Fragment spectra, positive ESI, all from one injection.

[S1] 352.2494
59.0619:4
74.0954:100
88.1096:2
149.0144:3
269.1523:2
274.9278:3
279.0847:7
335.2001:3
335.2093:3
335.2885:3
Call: Ion formula C20H34NO4+; adduct and structure open. A better scan would help confirm this. Confidence 0.93. Retention time: 0.2 min.

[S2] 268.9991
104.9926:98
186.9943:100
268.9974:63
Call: Probably not a sample metabolite as such: salt cluster ion, C6H9O6Na4+. Confidence 0.97. Retention time: 0.4 min.

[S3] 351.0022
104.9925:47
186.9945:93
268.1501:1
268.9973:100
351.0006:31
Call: Probably not a sample metabolite as such: salt cluster ion, C8H12O8Na5+. Confidence 0.88. Retention time: 0.4 min.

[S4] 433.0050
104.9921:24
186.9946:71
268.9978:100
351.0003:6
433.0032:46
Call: Probably not a sample metabolite as such: salt cluster ion, C10H15O10Na6+. Confidence 0.83. Retention time: 0.4 min.

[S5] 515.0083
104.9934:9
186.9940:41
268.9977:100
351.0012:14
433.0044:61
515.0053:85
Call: Probably not a sample metabolite as such: salt cluster ion, C12H18O12Na7+. Confidence 0.92. Retention time: 0.4 min.

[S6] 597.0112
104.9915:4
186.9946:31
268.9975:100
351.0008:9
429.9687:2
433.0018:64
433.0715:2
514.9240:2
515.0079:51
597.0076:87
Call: Probably not a sample metabolite as such: salt cluster ion, C14H21O14Na8+. Confidence 0.87. Retention time: 0.4 min.

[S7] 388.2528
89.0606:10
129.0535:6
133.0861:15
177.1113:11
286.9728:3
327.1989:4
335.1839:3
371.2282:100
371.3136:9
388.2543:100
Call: Neutral losses: NH3 to 371.2282. Main product ions: 371.2282 C16H35O9+, 177.1113 C8H17O4+, 133.0861 C6H13O3+. Likely Octaethylene glycol, OCCOCCOCCOCCOCCOCCOCCOCCO (C16H34O9, [M+NH4]+). Confidence 0.88. Retention time: 0.4 min.
Structure candidates for C16H34O9 [M+NH4]+, most likely first: Octaethylene glycol, OCCOCCOCCOCCOCCOCCOCCOCCO: 0.88 | other: 0.12

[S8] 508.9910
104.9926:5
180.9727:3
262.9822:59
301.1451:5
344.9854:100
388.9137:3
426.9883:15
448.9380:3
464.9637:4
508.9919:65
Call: Likely inorganic or metal-containing ion. Confidence 0.80. Retention time: 0.4 min.

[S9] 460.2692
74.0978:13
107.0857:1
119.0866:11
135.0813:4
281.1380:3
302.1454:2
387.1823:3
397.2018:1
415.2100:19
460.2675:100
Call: Neutral losses: C2H7N to 415.2100. Main product ions: 415.2100 C24H31O6+, 74.0978 C4H12N+. Tentative composition C26H38NO6+. Confidence 0.59. Retention time: 0.5 min.

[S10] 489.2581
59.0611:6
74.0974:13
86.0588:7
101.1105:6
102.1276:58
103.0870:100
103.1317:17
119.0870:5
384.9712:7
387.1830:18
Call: By mass alone: 103.0870 C4H11N2O+, 102.1276 C6H16N+, 74.0974 C4H12N+. Retention time: 0.6 min.

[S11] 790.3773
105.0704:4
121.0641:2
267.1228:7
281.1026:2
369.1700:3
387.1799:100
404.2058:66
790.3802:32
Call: C44H56NO12+; most likely C22H26O6 as [2M+NH4]+. No structure assigned. Another ion of the same compound would help confirm this. Confidence 0.90. Retention time: 0.6 min.

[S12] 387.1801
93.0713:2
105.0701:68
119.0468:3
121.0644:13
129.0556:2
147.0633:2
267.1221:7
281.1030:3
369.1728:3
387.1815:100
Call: Assigned ions: 267.1221 C14H19O5+, 121.0644 C8H9O+, 105.0701 C8H9+. [M+H]+ of C22H26O6; best candidate, uncertain: Cc1ccc(C2OC3COC(c4ccc(C)cc4)OC3C(C(O)CO)O2)cc1. Confidence 0.56. Retention time: 0.6 min.
Structure candidates for C22H26O6 [M+H]+, most likely first: Cc1ccc(C2OC3COC(c4ccc(C)cc4)OC3C(C(O)CO)O2)cc1: 0.56 | Cc1ccccc1C1(C)OC2COC(c3ccccc3)OC2C(C(O)CO)O1: 0.04 | Cc1ccc(C2OCC(C3OC(c4ccc(C)cc4)OC3C(O)CO)O2)cc1: 0.04 | Cc1cccc(C2OC3COC(c4cccc(C)c4)OC3C(C(O)CO)O2)c1: 0.03 | other: 0.33

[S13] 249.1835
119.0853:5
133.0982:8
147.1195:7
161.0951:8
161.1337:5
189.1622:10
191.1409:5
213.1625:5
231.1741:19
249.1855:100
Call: Neutral losses: H2O to 231.1741, 2 H2O to 213.1625, C2H4O2 to 189.1622. Assigned ions: 231.1741 C16H23O+, 189.1622 C14H21+, 161.1337 C12H17+, 161.0951 C11H13O+. C16H25O2+; most likely C16H24O2 as [M+H]+. No structure assigned. Confidence 0.76. Retention time: 0.7 min.

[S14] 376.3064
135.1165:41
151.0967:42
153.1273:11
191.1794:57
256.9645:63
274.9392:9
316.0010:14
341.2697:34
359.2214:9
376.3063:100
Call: Neutral losses: H2O + NH3 to 341.2697. Fragment formulas: 191.1794 C14H23+, 151.0967 C6H15O4+, 135.1165 C10H15+. Tentative composition C20H42NO5+. Confidence 0.75. Retention time: 0.8 min.

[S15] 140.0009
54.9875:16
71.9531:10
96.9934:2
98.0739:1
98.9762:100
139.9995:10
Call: Likely inorganic or metal-containing ion. Confidence 0.80. Retention time: 0.9 min.

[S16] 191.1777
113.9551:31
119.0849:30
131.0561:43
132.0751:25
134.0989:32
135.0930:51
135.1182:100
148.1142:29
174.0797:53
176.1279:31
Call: Tentative composition C14H23+. A better scan would help confirm this. Retention time: 0.9 min.

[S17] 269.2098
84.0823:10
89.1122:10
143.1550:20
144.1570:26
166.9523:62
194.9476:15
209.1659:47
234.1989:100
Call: Tentative composition C16H29O3+. A better scan would help confirm this. Retention time: 1.0 min.

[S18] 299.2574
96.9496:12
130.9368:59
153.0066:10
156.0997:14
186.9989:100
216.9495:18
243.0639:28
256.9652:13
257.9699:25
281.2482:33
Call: Neutral losses: H2O to 281.2482. Tentative composition C18H35O3+. A better scan would help confirm this. Some main peaks are unassigned, so the spectrum may be mixed. Retention time: 1.0 min.

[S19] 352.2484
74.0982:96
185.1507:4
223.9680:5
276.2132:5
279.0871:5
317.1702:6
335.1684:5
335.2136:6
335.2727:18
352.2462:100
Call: Tentative composition C20H34NO4+. A better scan would help confirm this. Confidence 0.69. Retention time: 1.0 min.

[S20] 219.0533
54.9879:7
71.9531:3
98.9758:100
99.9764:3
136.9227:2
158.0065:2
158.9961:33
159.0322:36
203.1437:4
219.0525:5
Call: Likely metal adduct ion. Confidence 0.60. Retention time: 1.1 min.

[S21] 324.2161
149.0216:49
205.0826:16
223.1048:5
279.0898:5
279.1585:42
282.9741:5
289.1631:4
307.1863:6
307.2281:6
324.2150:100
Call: Neutral losses: C2H7N to 279.1585. Tentative composition C18H30NO4+. A better scan would help confirm this. Confidence 0.89. Retention time: 1.1 min.

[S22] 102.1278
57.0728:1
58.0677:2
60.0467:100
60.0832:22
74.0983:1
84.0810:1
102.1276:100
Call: Tentative composition C6H16N+. Retention time: 1.1 min.

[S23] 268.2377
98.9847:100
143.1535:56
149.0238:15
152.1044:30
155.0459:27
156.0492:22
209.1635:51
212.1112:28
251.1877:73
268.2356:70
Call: Neutral losses: C3H9N to 209.1635. By mass alone: 143.1535 C8H19N2+. Retention time: 1.1 min.

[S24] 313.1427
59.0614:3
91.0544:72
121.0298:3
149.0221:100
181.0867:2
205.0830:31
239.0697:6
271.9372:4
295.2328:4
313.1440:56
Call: Main product ions: 239.0697 C15H11O3+, 149.0221 C8H5O3+, 91.0544 C7H7+. Likely Benzyl butyl phthalate, CCCCOC(=O)c1ccccc1C(=O)OCc1ccccc1 or a close isomer (C19H20O4, [M+H]+). Class: Benzene and substituted derivatives. Confidence 0.81. Retention time: 1.2 min.
Structure candidates for C19H20O4 [M+H]+, most likely first: Benzyl butyl phthalate, CCCCOC(=O)c1ccccc1C(=O)OCc1ccccc1: 0.45 | other: 0.55

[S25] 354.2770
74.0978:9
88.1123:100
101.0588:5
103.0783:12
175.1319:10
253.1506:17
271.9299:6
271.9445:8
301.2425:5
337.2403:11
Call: By mass alone: 88.1123 C5H14N+, 74.0978 C4H12N+. Retention time: 1.2 min.

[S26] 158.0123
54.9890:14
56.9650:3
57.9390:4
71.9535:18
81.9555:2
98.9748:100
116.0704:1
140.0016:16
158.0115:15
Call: Likely inorganic or metal-containing ion. Confidence 0.80. Retention time: 1.2 min.

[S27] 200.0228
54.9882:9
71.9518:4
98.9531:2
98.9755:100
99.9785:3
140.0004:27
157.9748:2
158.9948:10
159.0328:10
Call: Probably not a sample metabolite as such: calcium adduct ion, CaC6H10NO4+. Confidence 0.80. Retention time: 1.2 min.

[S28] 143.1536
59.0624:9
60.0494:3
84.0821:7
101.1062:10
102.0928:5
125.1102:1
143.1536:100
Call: Neutral losses: C3H6 to 101.1062. C8H19N2+; most likely C8H18N2 as [M+H]+. No structure assigned. Retention time: 1.3 min.

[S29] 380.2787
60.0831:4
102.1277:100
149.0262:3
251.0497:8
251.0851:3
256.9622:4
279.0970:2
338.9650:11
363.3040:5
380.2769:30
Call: By mass alone: 102.1277 C6H16N+. Tentative formulas, best first: C22H38NO4+ (38% of fragment height). Retention time: 1.4 min.

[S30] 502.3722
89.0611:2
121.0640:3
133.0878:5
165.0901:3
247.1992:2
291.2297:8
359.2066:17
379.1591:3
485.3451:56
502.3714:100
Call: Neutral losses: NH3 to 485.3451. Peaks explained: 485.3451 C27H49O7+, 359.2066 C18H31O7+, 165.0901 C10H13O2+, 121.0640 C8H9O+. C27H52NO7+; most likely C27H48O7 as [M+NH4]+. No structure assigned. Confidence 0.90. Retention time: 1.4 min.
Structure candidates for C27H48O7 [M+NH4]+, most likely first: CCCCCCC(C)(C)c1ccc(OCCOCCOCCOCCOCCOCCO)cc1: 0.13 | CCCCCCCCCc1ccc(OCCOCCOCCOCCOCCOCCO)cc1: 0.12 | other: 0.75

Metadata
This injection: material: lipid standard mixture; method: positive mode QTOF lipidomics; run type: standard
Project: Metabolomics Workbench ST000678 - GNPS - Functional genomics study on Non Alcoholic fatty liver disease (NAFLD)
